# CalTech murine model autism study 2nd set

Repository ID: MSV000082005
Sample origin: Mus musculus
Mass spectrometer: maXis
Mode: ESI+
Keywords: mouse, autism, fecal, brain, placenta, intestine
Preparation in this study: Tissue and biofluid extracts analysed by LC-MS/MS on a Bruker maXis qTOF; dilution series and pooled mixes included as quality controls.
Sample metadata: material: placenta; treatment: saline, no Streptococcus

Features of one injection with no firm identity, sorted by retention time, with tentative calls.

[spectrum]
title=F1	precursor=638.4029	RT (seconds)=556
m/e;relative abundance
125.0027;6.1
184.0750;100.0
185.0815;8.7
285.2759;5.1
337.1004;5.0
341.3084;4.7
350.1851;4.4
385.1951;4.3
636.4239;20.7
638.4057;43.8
A weak lead: PC 23:1;O2, C31H60NO10P, [M+H]+.
Peaks: m/z 184.0750 C5H15NO4P+; m/z 185.0815 C9H13O4+; m/z 638.4057 C31H61NO10P+ precursor

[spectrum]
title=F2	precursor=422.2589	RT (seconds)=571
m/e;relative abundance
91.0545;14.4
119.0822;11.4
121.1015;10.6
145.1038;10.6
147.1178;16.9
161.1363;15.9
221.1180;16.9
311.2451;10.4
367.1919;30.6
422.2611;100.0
By mass alone: 147.1178 C11H15+, 121.1015 C9H13+, 119.0822 C4H11N2O2+, 91.0545 C7H7+. Often a marker: 91.0545 (benzyl or tropylium); isomers are possible.

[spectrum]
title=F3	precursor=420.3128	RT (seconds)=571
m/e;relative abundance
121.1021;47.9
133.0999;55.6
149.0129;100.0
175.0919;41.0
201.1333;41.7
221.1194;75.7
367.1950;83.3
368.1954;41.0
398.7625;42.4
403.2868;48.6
Ion formula probably C25H42NO4+.

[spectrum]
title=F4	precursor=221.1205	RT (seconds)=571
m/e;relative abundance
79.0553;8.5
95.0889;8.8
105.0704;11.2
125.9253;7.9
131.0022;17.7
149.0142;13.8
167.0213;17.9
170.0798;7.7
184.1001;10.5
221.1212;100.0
Not annotated.

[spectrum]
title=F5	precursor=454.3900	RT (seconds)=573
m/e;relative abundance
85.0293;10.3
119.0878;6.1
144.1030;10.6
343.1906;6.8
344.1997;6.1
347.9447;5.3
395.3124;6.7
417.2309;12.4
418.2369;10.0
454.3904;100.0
Ion formula probably C27H52NO4+.

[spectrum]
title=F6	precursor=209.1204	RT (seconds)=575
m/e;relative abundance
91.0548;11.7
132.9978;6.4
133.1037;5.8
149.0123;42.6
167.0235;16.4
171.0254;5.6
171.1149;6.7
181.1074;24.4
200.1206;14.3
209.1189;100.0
Not annotated.

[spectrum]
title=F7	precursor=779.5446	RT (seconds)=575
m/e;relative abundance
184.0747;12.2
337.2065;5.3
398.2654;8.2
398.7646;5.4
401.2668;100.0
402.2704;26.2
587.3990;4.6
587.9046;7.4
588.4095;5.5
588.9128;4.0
A weak lead: MG 20:4, C23H38O4, [2M+Na]+. Another ion of the same compound would help confirm this.
Peaks: m/z 184.0747 C9H12O4+•; m/z 401.2668 C23H38NaO4+; m/z 587.3990 C35H55O7+ (loss of C11H21NaO)

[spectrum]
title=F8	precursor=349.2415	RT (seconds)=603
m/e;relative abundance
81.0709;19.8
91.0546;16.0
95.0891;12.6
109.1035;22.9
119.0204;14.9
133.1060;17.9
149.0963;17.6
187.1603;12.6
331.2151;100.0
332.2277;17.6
By mass alone: 91.0546 C7H7+, 81.0709 C6H9+. Often a marker: 91.0546 (benzyl or tropylium); isomers are possible.
